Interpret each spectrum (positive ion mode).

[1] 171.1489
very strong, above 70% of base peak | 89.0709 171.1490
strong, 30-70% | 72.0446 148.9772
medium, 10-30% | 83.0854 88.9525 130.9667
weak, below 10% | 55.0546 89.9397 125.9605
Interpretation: Tentatively 3-Cyclohexyl-1,1-dimethylurea, CN(C)C(=O)NC1CCCCC1 (C9H18N2O, [M+H]+). Confidence 0.58. Observed at 6.1 min.
Peak assignments: m/z 171.1490 C9H19N2O+ precursor; m/z 89.0709 C3H9N2O+ (C6H10 lost); m/z 83.0854 C6H11+ (C3H8N2O lost); m/z 72.0446 C3H6NO+ (C6H13N lost); m/z 55.0546 C4H7+
Ranked candidates for C9H18N2O [M+H]+: 3-Cyclohexyl-1,1-dimethylurea, CN(C)C(=O)NC1CCCCC1, p=58%; something else, p=42%

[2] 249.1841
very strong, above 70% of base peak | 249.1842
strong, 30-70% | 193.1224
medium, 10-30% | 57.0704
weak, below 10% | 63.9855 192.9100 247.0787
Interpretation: Tentatively 3',5'-Bis(tert-butyl)-4'-hydroxyacetophenone, CC(=O)c1cc(C(C)(C)C)c(O)c(C(C)(C)C)c1 (C16H24O2, [M+H]+). Confidence 0.56. Observed at 6.4 min.
Peak assignments: m/z 249.1842 C16H25O2+ precursor; m/z 193.1224 C12H17O2+ (C4H8 lost); m/z 57.0704 C4H9+
Ranked candidates for C16H24O2 [M+H]+: 3',5'-Bis(tert-butyl)-4'-hydroxyacetophenone, CC(=O)c1cc(C(C)(C)C)c(O)c(C(C)(C)C)c1, p=56%; something else, p=44%

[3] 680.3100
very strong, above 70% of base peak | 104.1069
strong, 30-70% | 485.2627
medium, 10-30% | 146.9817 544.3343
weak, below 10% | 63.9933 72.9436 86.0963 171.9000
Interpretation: Small ions: 104.1069 C5H14NO+, 86.0963 C5H12N+. Observed at 6.4 min.

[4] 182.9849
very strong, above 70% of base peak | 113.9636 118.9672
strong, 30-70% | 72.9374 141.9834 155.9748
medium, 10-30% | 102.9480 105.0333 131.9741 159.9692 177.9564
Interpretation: Likely inorganic or metal-containing ion. Confidence 0.80. Observed at 6.1 min.

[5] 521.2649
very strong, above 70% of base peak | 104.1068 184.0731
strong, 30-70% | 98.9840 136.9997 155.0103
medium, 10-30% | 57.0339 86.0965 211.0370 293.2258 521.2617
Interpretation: Formula candidates: C25H42N2NaO6S+ 0.19. Small ions: 104.1068 C5H14NO+, 86.0965 C5H12N+, 57.0339 C3H5O+. Observed at 6.2 min.

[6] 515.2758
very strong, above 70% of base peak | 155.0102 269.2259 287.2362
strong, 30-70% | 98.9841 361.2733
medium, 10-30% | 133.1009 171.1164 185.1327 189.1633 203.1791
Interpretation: Ion formula probably C26H44O8P+. Confidence 0.82. Observed at 6.2 min.
Peak assignments: m/z 361.2733 C23H37O3+; m/z 287.2362 C20H31O+; m/z 269.2259 C20H29+; m/z 203.1791 C15H23+; m/z 189.1633 C14H21+; m/z 185.1327 C14H17+; m/z 171.1164 C13H15+; m/z 155.0102 C3H8O5P+; m/z 133.1009 C10H13+; m/z 98.9841 H4O4P+

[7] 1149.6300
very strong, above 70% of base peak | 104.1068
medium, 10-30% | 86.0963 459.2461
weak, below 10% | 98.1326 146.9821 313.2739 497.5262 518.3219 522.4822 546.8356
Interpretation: Small ions: 104.1068 C5H14NO+, 86.0963 C5H12N+. Observed at 6.2 min.

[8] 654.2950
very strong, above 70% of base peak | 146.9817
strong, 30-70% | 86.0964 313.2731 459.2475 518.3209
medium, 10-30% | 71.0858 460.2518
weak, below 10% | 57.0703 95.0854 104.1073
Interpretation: Small ions: 86.0964 C5H12N+, 71.0858 C5H11+, 57.0703 C4H9+. Observed at 6.1 min.

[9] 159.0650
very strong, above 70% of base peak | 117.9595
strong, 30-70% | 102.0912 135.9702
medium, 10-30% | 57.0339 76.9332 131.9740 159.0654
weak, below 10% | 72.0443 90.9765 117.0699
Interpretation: Ion formula probably C7H11O4+. A better scan would help confirm this. Observed at 6.2 min.

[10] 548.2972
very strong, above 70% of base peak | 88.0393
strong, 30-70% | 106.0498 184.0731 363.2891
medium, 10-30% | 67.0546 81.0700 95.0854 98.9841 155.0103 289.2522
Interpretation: Tentatively the lipid LPS 20:3 (C26H46NO9P, [M+H]+). Confidence 0.51. Observed at 6.2 min.
Peak assignments: m/z 363.2891 C23H39O3+; m/z 289.2522 C20H33O+; m/z 184.0731 C5H15NO4P+; m/z 155.0103 C3H8O5P+; m/z 106.0498 C3H8NO3+; m/z 98.9841 H4O4P+; m/z 95.0854 C7H11+; m/z 88.0393 C3H6NO2+; m/z 81.0700 C6H9+; m/z 67.0546 C5H7+

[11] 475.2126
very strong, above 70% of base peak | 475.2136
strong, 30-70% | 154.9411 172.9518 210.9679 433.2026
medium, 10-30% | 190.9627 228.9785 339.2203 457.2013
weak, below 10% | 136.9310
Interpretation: Precursor loses H2O to 457.2013, C2H2O to 433.2026. Observed at 6.3 min.

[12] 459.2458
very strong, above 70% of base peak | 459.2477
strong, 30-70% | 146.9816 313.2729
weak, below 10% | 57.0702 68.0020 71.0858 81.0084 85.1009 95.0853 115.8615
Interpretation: Ion formula probably C21H41NaO7P+. Likely class: Glycerophospholipids. Confidence 0.59. Observed at 6.2 min.
Peak assignments: m/z 459.2477 C21H41NaO7P+ precursor; m/z 313.2729 C19H37O3+; m/z 146.9816 C2H5NaO4P+; m/z 95.0853 C7H11+; m/z 85.1009 C6H13+; m/z 71.0858 C5H11+; m/z 57.0702 C4H9+
Ranked candidates for C21H41O7P [M+Na]+: CCCCCCCCCCCCCCCC(=O)OCC(O)COP1(=O)OCCO1 (in silico), p=12%; something else, p=88%

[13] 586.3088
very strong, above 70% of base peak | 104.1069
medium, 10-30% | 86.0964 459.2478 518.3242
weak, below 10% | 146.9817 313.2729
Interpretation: Small ions: 104.1069 C5H14NO+, 86.0964 C5H12N+. Observed at 6.2 min.

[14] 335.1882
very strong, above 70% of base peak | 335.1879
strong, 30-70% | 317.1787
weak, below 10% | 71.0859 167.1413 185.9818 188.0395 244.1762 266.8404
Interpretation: Formula candidates: C16H31O5S+ 0.21; C19H28ClN2O+ 0.11. Precursor loses H2O to 317.1787. Small ions: 71.0859 C5H11+. Observed at 6.3 min.

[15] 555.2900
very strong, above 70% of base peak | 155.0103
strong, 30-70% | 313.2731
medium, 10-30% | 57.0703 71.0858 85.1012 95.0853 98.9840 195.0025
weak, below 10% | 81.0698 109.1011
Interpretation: Probably LPI 16:0, C25H49O12P, as [M+H-H2O]+. Confidence 0.82. Observed at 6.0 min.
Peak assignments: m/z 313.2731 C19H37O3+; m/z 155.0103 C3H8O5P+; m/z 109.1011 C8H13+; m/z 98.9840 H4O4P+; m/z 95.0853 C7H11+; m/z 85.1012 C6H13+; m/z 81.0698 C6H9+; m/z 71.0858 C5H11+; m/z 57.0703 C4H9+

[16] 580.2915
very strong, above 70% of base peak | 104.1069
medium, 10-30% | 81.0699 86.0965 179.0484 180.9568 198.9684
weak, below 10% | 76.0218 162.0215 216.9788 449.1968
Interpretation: Small ions: 104.1069 C5H14NO+, 86.0965 C5H12N+, 81.0699 C6H9+. Observed at 6.1 min.

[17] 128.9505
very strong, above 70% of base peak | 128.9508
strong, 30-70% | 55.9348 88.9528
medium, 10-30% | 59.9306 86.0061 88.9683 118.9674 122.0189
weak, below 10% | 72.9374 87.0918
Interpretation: Likely inorganic or metal-containing ion. Confidence 0.80. Observed at 6.3 min.

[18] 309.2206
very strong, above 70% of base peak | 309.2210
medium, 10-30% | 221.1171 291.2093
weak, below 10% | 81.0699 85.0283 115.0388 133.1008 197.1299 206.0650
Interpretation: Ion formula probably C22H29O+. A better scan would help confirm this. Observed at 6.3 min.

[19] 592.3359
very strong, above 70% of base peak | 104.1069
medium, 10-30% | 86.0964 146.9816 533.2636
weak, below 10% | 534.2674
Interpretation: Tentatively the lipid LPC 22:5 (C30H52NO7P, [M+Na]+). Confidence 0.57. Observed at 6.2 min.
Peak assignments: m/z 533.2636 C27H43NaO7P+ (C3H9N lost); m/z 146.9816 C2H5NaO4P+; m/z 104.1069 C5H14NO+; m/z 86.0964 C5H12N+

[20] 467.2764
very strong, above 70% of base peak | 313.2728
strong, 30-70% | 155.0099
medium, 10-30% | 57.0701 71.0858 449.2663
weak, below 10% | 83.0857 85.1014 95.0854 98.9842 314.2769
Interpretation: Ion formula probably C22H44O8P+. Likely class: Glycerophospholipids. Confidence 0.68. Observed at 6.3 min.
Peak assignments: m/z 449.2663 C22H42O7P+ (H2O lost); m/z 313.2728 C19H37O3+; m/z 155.0099 C3H8O5P+; m/z 98.9842 H4O4P+; m/z 95.0854 C7H11+; m/z 85.1014 C6H13+; m/z 83.0857 C6H11+; m/z 71.0858 C5H11+; m/z 57.0701 C4H9+

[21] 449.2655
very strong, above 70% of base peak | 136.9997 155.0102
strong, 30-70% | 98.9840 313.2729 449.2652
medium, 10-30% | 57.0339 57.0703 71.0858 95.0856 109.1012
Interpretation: Formula candidates: C22H42O7P+ 0.43. Small ions: 109.1012 C8H13+, 95.0856 C7H11+, 71.0858 C5H11+, 57.0703 C4H9+, 57.0339 C3H5O+. Observed at 6.3 min.

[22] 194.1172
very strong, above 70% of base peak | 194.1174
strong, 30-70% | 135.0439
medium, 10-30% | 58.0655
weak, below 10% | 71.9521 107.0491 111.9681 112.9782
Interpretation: Tentatively (4-carboxyphenyl)methyl-trimethylazanium, C[N+](C)(C)Cc1ccc(C(=O)O)cc1 (C11H16NO2, [M]+). Confidence 0.58. Observed at 6.2 min.
Peak assignments: m/z 194.1174 C11H16NO2+ precursor; m/z 135.0439 C8H7O2+ (C3H9N lost); m/z 107.0491 C7H7O+ (C4H9NO lost); m/z 58.0655 C3H8N+
Ranked candidates for C11H16NO2 [M]+: (4-carboxyphenyl)methyl-trimethylazanium, C[N+](C)(C)Cc1ccc(C(=O)O)cc1, p=58%; (3-carboxyphenyl)methyl-trimethylazanium, C[N+](C)(C)Cc1cccc(C(=O)O)c1, p=6%; something else, p=36%

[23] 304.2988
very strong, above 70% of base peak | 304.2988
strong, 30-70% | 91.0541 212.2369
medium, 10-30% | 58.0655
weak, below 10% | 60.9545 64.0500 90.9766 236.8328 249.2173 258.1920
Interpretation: Likely Benzododecinium, CCCCCCCCCCCC[N+](C)(C)Cc1ccccc1 or a close isomer (C21H38N, [M]+). Likely class: Benzene and substituted derivatives. Confidence 0.74. Observed at 6.3 min.
Peak assignments: m/z 304.2988 C21H38N+ precursor; m/z 212.2369 C14H30N+ (C7H8 lost); m/z 91.0541 C7H7+; m/z 58.0655 C3H8N+
Ranked candidates for C21H38N [M]+: Benzododecinium, CCCCCCCCCCCC[N+](C)(C)Cc1ccccc1, p=74%; something else, p=26%

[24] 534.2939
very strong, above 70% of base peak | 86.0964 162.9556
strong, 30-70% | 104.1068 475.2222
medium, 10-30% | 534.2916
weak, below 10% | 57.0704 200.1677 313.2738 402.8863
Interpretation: Ion C24H50KNO7P+, likely [M+K]+ of C24H50NO7P; structure open. Likely class: Glycerophospholipids. Confidence 0.99. Observed at 6.1 min.
Peak assignments: m/z 534.2916 C24H50KNO7P+ precursor; m/z 475.2222 C21H41KO7P+ (C3H9N lost); m/z 313.2738 C19H37O3+; m/z 162.9556 C2H5KO4P+; m/z 104.1068 C5H14NO+; m/z 86.0964 C5H12N+; m/z 57.0704 C4H9+

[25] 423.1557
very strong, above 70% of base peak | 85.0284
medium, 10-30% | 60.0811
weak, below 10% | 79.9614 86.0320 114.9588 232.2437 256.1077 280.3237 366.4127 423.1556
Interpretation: Small ions: 85.0284 C4H5O2+, 60.0811 C3H10N+. Observed at 6.3 min.

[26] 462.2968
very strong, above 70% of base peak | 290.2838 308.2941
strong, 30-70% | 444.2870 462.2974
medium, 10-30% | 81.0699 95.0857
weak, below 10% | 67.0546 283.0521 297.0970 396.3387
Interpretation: Tentatively the lipid LPE 18:1 (C23H46NO7P, [M+H-H2O]+). Confidence 0.62. Observed at 6.2 min.
Peak assignments: m/z 462.2974 C23H45NO6P+ precursor; m/z 444.2870 C23H43NO5P+ (H2O lost); m/z 308.2941 C20H38NO+; m/z 290.2838 C20H36N+; m/z 95.0857 C7H11+; m/z 81.0699 C6H9+; m/z 67.0546 C5H7+

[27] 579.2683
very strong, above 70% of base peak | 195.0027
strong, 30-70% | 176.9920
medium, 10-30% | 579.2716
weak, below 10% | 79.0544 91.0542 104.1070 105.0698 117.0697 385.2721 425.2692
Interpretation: Probably LPG 22:6, C28H45O9P, as [M+Na]+. Confidence 0.72. Observed at 6.2 min.
Peak assignments: m/z 579.2716 C28H45NaO9P+ precursor; m/z 425.2692 C27H37O4+; m/z 195.0027 C3H9NaO6P+; m/z 176.9920 C3H7NaO5P+; m/z 117.0697 C9H9+; m/z 105.0698 C8H9+; m/z 91.0542 C7H7+; m/z 79.0544 C6H7+

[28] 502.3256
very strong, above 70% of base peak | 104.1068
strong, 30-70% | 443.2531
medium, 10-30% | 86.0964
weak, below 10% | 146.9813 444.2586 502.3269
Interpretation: Ion C24H50NNaO6P+, likely [M+Na]+ of C24H50NO6P; structure open. Likely class: Glycerophospholipids. Confidence 1.00. Observed at 6.4 min.
Peak assignments: m/z 502.3269 C24H50NNaO6P+ precursor; m/z 443.2531 C21H41NaO6P+ (C3H9N lost); m/z 104.1068 C5H14NO+; m/z 86.0964 C5H12N+

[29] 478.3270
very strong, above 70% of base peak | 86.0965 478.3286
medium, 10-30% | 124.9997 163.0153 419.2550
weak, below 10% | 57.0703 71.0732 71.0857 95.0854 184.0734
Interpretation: Probably LPC 16:0, C24H50NO7P, as [M+H-H2O]+. Confidence 0.82. Observed at 6.2 min.
Peak assignments: m/z 478.3286 C24H49NO6P+ precursor; m/z 419.2550 C21H40O6P+ (C3H9N lost); m/z 184.0734 C5H15NO4P+; m/z 163.0153 C5H8O4P+; m/z 124.9997 C2H6O4P+; m/z 95.0854 C7H11+; m/z 86.0965 C5H12N+; m/z 71.0857 C5H11+; m/z 57.0703 C4H9+

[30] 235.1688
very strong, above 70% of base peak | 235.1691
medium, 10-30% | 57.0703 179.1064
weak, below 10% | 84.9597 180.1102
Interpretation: Likely 3,5-Ditert-butyl-4-hydroxybenzaldehyde, CC(C)(C)c1cc(C=O)cc(C(C)(C)C)c1O (C15H22O2, [M+H]+). Confidence 0.88. Observed at 6.3 min.
Peak assignments: m/z 235.1691 C15H23O2+ precursor; m/z 179.1064 C11H15O2+ (*c1cc(C=O)cc(C(C)(C)C)c1O); m/z 57.0703 C4H9+ (*C(C)(C)C)
Ranked candidates for C15H22O2 [M+H]+: 3,5-Ditert-butyl-4-hydroxybenzaldehyde, CC(C)(C)c1cc(C=O)cc(C(C)(C)C)c1O, p=88%; 3,5-Di-tert-butylsalicylaldehyde, CC(C)(C)c1cc(C=O)c(O)c(C(C)(C)C)c1, p=6%; something else, p=6%

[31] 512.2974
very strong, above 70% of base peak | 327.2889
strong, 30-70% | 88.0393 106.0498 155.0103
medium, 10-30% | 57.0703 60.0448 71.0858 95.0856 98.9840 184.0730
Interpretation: Tentatively the lipid LPS 17:0 (C23H46NO9P, [M+H]+). Confidence 0.58. Observed at 6.4 min.
Peak assignments: m/z 327.2889 C20H39O3+; m/z 184.0730 C5H15NO4P+; m/z 155.0103 C3H8O5P+; m/z 106.0498 C3H8NO3+; m/z 98.9840 H4O4P+; m/z 95.0856 C7H11+; m/z 88.0393 C3H6NO2+; m/z 71.0858 C5H11+; m/z 60.0448 C2H6NO+; m/z 57.0703 C4H9+

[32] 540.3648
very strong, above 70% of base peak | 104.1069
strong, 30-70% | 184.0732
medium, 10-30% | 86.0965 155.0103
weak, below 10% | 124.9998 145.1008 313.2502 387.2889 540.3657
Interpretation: Ion C26H55NO8P+, likely [M+H]+ of C26H54NO8P; structure open. Likely class: Glycerophospholipids. Confidence 0.93. Observed at 6.3 min.
Peak assignments: m/z 540.3657 C26H55NO8P+ precursor; m/z 387.2889 C25H39O3+; m/z 184.0732 C5H15NO4P+; m/z 155.0103 C3H8O5P+; m/z 124.9998 C2H6O4P+; m/z 104.1069 C5H14NO+; m/z 86.0965 C5H12N+

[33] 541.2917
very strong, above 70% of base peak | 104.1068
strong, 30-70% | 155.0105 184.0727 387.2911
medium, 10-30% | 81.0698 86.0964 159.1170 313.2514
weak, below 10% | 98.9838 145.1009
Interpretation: Small ions: 159.1170 C12H15+, 145.1009 C11H13+, 104.1068 C5H14NO+, 86.0964 C5H12N+, 81.0698 C6H9+. Observed at 6.3 min.

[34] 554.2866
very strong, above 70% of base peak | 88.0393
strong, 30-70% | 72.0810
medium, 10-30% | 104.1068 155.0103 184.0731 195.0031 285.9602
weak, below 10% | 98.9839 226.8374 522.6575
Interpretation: Ion formula probably C28H45NO8P+. This ion alone may not settle the call. Confidence 0.75. Observed at 6.1 min.
Peak assignments: m/z 184.0731 C5H15NO4P+; m/z 155.0103 C3H8O5P+; m/z 104.1068 C5H14NO+; m/z 98.9839 H4O4P+; m/z 88.0393 C3H6NO2+; m/z 72.0810 C4H10N+

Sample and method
Source: Mus musculus
Acquired on: Q Exactive
Preparation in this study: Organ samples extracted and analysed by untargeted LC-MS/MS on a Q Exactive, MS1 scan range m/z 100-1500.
Sex: female
Project: ABX 3D Mouse Plates 22-28
Tags: 3DMouse
MassIVE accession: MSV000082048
